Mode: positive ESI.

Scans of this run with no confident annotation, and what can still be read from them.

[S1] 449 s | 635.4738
peak_list = {89.0599: 6, 133.0860: 7, 177.1114: 5, 187.1316: 1, 215.1280: 4, 221.1385: 1, 265.1613: 1, 303.1861: 1, 309.2784: (100, "C20H37O2+"), 310.2821: 21, 311.2904: 5, 353.3048: 1, 441.3598: 2, 632.4369: 3, 633.4009: 2, 633.4662: 1, 633.9102: 1, 635.4686: (11, "C34H67O10+ precursor")}
ID: [M+H]+ of C34H66O10; a weak lead is CCCCCCCCC=CCCCCCCCC(=O)OCCOCCOCCOCCOCCOCCOCCOCCO or something close to it. Confidence 0.64.
Structure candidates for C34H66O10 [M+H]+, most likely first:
  64% CCCCCCCCC=CCCCCCCCC(=O)OCCOCCOCCOCCOCCOCCOCCOCCO
  36% not listed

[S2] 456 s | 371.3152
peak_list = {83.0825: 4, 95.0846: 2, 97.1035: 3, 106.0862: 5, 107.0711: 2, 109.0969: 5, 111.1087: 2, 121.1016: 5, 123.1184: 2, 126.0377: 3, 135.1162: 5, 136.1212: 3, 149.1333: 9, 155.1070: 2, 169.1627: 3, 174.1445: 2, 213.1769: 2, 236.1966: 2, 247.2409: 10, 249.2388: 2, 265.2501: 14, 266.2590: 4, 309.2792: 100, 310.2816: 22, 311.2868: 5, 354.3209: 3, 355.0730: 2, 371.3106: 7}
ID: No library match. Formula candidates: C22H43O4+, score 0.35.

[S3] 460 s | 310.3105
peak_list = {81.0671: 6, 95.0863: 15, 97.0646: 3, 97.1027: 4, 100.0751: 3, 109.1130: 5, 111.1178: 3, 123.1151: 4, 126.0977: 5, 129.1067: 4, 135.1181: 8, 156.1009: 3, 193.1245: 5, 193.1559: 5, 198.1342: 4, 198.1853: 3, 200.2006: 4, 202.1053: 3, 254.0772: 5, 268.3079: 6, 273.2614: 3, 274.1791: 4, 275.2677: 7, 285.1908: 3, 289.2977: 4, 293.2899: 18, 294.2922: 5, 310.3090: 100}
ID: Ion formula probably C20H40NO+.

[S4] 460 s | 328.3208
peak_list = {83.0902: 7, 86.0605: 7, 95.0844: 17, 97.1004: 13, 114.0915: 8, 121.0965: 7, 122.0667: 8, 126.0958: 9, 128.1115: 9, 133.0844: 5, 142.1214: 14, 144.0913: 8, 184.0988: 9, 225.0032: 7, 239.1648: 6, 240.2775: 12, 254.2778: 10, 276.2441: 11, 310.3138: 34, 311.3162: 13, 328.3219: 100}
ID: Composition C20H42NO2+; not identified further.

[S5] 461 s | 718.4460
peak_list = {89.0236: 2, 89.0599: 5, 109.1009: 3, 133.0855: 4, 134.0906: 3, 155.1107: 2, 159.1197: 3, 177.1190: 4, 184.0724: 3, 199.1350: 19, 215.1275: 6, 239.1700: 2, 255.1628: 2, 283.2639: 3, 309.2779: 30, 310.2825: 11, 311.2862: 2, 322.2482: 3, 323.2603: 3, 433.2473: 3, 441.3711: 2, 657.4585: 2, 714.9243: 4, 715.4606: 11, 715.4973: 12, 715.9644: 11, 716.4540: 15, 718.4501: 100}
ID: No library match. Formula: undetermined. Low-mass fragments fit 133.0855 C6H13O3+, 109.1009 C8H13+, 89.0599 C4H9O2+, 89.0236 C3H5O3+. Commonly read as 89.0599 (polyethylene glycol unit), though other structures fit.

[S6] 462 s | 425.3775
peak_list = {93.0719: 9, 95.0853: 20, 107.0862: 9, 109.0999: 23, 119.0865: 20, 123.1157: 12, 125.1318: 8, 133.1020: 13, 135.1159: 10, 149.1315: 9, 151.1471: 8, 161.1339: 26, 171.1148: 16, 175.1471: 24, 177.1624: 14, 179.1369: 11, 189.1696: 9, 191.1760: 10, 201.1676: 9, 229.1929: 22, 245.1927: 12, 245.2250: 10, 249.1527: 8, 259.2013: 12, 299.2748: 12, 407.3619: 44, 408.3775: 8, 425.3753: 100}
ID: Composition C30H49O+; not identified further.

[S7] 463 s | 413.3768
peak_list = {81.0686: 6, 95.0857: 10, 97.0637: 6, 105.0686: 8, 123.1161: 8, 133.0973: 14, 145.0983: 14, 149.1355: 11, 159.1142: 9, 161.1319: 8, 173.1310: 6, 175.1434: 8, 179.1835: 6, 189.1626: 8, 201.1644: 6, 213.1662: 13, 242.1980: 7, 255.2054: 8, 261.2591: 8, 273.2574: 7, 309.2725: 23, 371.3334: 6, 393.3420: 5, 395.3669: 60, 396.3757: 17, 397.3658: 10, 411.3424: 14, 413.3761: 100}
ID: Composition C29H49O+; not identified further.

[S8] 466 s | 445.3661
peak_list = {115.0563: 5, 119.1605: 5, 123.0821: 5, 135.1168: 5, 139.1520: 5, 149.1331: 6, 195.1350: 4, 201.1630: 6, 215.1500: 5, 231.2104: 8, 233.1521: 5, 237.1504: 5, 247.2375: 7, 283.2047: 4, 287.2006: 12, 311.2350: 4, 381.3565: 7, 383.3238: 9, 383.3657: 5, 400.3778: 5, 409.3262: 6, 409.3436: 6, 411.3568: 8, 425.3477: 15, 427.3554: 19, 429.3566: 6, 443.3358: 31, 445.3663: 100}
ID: Ion formula probably C29H49O3+. A better scan would help confirm this.

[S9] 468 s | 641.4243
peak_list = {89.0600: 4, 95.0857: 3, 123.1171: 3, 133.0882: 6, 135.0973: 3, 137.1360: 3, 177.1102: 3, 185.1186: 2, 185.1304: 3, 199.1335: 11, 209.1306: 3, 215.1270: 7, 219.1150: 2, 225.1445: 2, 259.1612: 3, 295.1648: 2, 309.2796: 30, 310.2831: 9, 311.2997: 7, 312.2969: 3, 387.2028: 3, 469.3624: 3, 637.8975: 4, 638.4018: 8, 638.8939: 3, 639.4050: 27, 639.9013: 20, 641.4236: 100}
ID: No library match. Formula: undetermined. Low-mass fragments fit 123.1171 C9H15+, 95.0857 C7H11+, 89.0600 C4H9O2+.

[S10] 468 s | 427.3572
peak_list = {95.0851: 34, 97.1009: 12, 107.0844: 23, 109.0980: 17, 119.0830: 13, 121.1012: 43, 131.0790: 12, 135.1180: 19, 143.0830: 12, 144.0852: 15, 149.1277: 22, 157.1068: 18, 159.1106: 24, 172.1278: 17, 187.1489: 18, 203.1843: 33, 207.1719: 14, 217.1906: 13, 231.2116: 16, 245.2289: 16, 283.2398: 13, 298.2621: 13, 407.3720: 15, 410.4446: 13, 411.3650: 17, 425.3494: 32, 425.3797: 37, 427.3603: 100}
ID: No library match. Formula: undetermined. Low-mass fragments fit 149.1277 C6H17N2O2+, 121.1012 C9H13+, 97.1009 C7H13+, 95.0851 C7H11+.

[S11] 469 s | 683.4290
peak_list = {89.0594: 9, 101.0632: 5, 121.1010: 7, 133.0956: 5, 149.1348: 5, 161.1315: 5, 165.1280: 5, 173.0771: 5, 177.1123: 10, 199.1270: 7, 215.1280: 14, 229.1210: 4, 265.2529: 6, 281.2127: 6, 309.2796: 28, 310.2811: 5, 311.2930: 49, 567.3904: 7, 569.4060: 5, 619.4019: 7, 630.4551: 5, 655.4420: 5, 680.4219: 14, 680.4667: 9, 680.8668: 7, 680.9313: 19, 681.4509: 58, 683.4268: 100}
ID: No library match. Formula: undetermined. Low-mass fragments fit 161.1315 C12H17+, 121.1010 C9H13+, 89.0594 C4H9O2+. Commonly read as 89.0594 (polyethylene glycol unit), though other structures fit.

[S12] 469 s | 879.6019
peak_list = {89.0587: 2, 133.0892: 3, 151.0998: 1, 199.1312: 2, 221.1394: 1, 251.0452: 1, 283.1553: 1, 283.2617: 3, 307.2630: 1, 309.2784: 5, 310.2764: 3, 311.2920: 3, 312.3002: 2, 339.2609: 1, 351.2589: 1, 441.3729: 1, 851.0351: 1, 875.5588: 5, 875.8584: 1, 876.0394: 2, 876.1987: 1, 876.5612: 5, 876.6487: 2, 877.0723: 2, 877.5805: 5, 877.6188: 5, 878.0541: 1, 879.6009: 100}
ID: Ion formula probably C44H88NaO15+. This ion alone may not settle the call.

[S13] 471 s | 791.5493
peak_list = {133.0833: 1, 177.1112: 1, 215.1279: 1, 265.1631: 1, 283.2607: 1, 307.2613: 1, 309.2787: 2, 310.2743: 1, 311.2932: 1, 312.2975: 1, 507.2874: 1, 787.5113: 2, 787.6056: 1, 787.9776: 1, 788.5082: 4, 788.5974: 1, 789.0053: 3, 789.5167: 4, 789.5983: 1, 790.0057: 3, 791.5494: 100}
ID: Composition C40H80NaO13+; not identified further. This ion alone may not settle the call.

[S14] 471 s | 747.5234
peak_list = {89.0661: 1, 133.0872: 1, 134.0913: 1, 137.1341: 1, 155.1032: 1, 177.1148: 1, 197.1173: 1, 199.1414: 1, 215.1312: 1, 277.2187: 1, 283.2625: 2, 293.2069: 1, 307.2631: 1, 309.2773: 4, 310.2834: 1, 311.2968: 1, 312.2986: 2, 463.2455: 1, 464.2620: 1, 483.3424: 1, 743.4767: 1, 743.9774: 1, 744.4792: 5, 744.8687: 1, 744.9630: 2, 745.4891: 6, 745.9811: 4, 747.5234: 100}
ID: Ion formula probably C38H76NaO12+. A better scan would help confirm this.

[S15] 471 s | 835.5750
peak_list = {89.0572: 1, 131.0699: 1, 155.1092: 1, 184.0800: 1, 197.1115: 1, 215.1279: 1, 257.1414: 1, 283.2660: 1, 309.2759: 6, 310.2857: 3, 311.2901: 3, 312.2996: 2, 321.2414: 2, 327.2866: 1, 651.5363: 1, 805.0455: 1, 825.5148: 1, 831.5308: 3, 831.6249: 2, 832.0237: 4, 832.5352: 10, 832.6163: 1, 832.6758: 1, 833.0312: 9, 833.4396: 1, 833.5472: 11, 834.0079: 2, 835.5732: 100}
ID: Composition C42H84NaO14+; not identified further. This ion alone may not settle the call.

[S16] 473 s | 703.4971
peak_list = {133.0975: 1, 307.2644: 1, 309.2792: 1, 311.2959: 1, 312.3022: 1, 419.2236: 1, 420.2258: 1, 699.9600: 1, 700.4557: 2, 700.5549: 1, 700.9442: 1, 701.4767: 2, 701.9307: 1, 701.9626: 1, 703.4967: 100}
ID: Ion formula probably C36H72NaO11+. A better scan would help confirm this.

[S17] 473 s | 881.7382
peak_list = {199.1335: 2, 215.1272: 1, 233.1912: 1, 235.1653: 1, 287.2362: 2, 309.2827: 3, 321.2390: 2, 423.3638: 1, 439.3612: 1, 441.3723: (100, "C30H49O2+"), 442.3754: 30, 443.3834: 7, 877.5619: 3, 878.0699: 2, 878.5248: 1, 879.0583: 2, 879.6006: 19}
ID: Ion formula probably C60H97O4+. Confidence 0.79.

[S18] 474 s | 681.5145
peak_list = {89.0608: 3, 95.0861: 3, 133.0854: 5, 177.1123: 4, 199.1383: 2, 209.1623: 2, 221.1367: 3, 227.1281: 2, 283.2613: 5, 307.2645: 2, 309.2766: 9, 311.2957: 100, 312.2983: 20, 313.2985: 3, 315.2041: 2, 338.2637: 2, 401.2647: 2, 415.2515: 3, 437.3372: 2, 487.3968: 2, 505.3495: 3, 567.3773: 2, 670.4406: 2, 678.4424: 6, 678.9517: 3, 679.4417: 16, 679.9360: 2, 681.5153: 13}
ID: Ion formula probably C36H73O11+. A better scan would help confirm this.

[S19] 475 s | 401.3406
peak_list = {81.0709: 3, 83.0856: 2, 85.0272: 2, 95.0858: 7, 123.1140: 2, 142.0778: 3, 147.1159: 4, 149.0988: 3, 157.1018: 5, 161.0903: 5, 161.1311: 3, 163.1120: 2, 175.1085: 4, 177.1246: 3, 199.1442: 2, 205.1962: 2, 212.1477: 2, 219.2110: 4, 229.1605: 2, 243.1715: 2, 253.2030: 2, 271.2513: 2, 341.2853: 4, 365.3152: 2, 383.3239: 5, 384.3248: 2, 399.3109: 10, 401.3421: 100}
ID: Ion formula probably C27H45O2+.
